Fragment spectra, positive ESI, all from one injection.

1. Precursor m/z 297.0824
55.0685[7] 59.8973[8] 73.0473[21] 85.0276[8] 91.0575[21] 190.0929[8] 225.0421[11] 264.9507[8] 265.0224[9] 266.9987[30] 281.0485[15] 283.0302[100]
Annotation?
Reads as iron adduct ion (FeC10H25O4S+). Elutes at 0.3 min.

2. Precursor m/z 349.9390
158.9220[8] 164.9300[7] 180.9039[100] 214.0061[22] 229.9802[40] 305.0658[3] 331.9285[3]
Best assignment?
Likely inorganic or metal-containing ion. Elutes at 1.0 min.

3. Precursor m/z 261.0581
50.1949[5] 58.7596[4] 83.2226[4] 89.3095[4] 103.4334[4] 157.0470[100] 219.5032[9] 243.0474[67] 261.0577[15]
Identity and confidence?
Composition C8H14NaO8+; not identified further. Elutes at 1.0 min.
Fragment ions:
- 157.0470 C5H10NaO4+ loss of C3H4O4
- 243.0474 C8H12NaO7+ loss of H2O
- 261.0577 C8H14NaO8+ precursor

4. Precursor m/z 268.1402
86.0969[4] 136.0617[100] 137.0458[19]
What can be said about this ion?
Ranked ion formulas (unconfirmed): C11H18N5O3+, score 0.85. The first would be C11H17N5O3 as [M+H]+. Assuming C11H18N5O3+: fragment formulas: 137.0458 C5H5N4O+, 136.0617 C5H6N5+. Elutes at 1.2 min.

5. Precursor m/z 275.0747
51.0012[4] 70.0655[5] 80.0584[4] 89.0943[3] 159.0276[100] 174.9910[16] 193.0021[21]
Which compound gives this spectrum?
[M+Na]+ of C10H12N4O4; best candidate, uncertain: Deoxyinosine, O=c1[nH]cnc2c1ncn2C1CC(O)C(CO)O1. Likely class: Purine nucleosides. Elutes at 1.3 min.
Fragment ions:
- 70.0655 C4H8N+
- 159.0276 C5H4N4NaO+ loss of C5H8O3
Candidates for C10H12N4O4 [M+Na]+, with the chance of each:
- Deoxyinosine, O=c1[nH]cnc2c1ncn2C1CC(O)C(CO)O1: 0.59
- none of these: 0.41

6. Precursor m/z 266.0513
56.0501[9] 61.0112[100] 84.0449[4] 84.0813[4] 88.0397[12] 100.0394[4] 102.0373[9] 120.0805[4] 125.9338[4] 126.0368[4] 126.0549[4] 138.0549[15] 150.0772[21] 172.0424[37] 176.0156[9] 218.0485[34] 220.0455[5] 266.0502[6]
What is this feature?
Tentative composition C9H16NO4S2+. Elutes at 1.4 min.
Fragment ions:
- 56.0501 C3H6N+
- 61.0112 C2H5S+
- 84.0449 C4H6NO+ loss of C5H10O3S2
- 84.0813 C5H10N+ loss of C4H6O4S2
- 88.0397 C3H6NO2+ loss of C6H10O2S2
- 102.0373 C4H8NS+ loss of C5H8O4S
- 120.0805 C8H10N+ loss of CH6O4S2
- 126.0368 C6H8NS+ loss of C3H8O4S
- 126.0549 C6H8NO2+ loss of C3H8O2S2
- 138.0549 C7H8NO2+ loss of C2H8O2S2
- 150.0772 C5H12NO4+ loss of C4H4S2
- 172.0424 C7H10NO2S+ loss of C2H6O2S
- 218.0485 C8H12NO4S+ loss of CH4S
- 220.0455 C8H14NO2S2+ loss of CH2O2
- 266.0502 C9H16NO4S2+ precursor
Candidates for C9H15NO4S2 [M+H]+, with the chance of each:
- CSCCC(NC1C=CS(=O)(=O)C1)C(=O)O: 0.10
- none of these: 0.90

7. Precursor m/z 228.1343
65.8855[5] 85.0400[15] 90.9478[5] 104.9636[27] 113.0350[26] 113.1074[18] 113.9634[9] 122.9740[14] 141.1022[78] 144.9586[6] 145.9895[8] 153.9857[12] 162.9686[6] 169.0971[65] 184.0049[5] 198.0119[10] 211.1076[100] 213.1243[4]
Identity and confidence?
Ion C10H18N3O3+, likely [M+H]+ of C10H17N3O3; structure open. Likely class: Carboxylic acids and derivatives. Elutes at 2.0 min.
Fragment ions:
- 85.0400 C3H5N2O+ loss of C7H13NO2
- 113.0350 C4H5N2O2+ loss of C6H13NO
- 113.1074 C6H13N2+ loss of C4H5NO3
- 141.1022 C7H13N2O+ loss of C3H5NO2
- 169.0971 C8H13N2O2+ loss of C2H5NO
- 211.1076 C10H15N2O3+ loss of NH3
Candidates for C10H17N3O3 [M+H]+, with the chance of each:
- Cordycedipeptide A, CCC(C)C1NC(=O)C(CC(N)=O)NC1=O: 0.39
- CC(C)CC1NC(=O)C(CC(N)=O)NC1=O: 0.20
- none of these: 0.41

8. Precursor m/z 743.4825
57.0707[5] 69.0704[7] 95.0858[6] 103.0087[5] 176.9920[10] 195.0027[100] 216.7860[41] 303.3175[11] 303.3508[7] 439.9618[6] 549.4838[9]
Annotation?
Tentative composition C38H73NaO10P+. Elutes at 11.3 min.
Fragment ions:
- 57.0707 C4H9+
- 69.0704 C5H9+
- 95.0858 C7H11+
- 176.9920 C3H7NaO5P+
- 195.0027 C3H9NaO6P+

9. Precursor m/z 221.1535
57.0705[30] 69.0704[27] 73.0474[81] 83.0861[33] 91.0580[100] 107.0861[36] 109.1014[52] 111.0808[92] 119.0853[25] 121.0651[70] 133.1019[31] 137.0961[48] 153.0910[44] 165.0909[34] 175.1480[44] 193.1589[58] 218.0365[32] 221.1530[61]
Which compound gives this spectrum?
Composition C14H21O2+; not identified further. Elutes at 12.2 min.
Fragment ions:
- 57.0705 C4H9+ loss of C10H12O2
- 69.0704 C5H9+ loss of C9H12O2
- 83.0861 C6H11+ loss of C8H10O2
- 107.0861 C8H11+ loss of C6H10O2
- 109.1014 C8H13+ loss of C6H8O2
- 111.0808 C7H11O+ loss of C7H10O
- 119.0853 C9H11+ loss of C5H10O2
- 121.0651 C8H9O+ loss of C6H12O
- 133.1019 C10H13+ loss of C4H8O2
- 137.0961 C9H13O+ loss of C5H8O
- 153.0910 C9H13O2+ loss of C5H8
- 165.0909 C10H13O2+ loss of C4H8
- 175.1480 C13H19+ loss of CH2O2
- 193.1589 C13H21O+ loss of CO
- 221.1530 C14H21O2+ precursor

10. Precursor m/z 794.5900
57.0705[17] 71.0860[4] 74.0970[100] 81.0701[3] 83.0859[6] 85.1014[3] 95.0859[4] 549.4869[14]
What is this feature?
Low-mass fragments fit 83.0859 C6H11+, 74.0970 C4H12N+. Elutes at 13.4 min.

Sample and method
Source: Escherichia coli
Instrument: Q Exactive HF
Preparation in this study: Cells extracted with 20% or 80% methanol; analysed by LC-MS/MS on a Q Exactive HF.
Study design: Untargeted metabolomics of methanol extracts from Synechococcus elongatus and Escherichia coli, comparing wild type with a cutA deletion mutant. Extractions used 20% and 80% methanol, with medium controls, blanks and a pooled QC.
Extract: 20% methanol
Strain: BW25113
Genotype: cutA knockout
Study: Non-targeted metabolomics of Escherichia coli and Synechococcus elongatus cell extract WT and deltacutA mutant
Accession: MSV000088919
